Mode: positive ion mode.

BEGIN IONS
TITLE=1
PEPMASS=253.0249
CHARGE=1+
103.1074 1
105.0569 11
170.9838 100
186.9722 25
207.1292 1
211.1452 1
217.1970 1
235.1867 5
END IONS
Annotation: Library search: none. Candidate ion formulas, none certain: C7H11Cl2N4O2+ 0.08. RT = 167 s

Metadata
Source: Homo sapiens
Instrument: LTQ Orbitrap Velos
Time: 24 h post infection
Strain: Huh7 cell line
Method: positive ion mode lipidomics, LC-MS/MS
Material: cultured cells (lipid extract)
Treatment: mock infection
Study: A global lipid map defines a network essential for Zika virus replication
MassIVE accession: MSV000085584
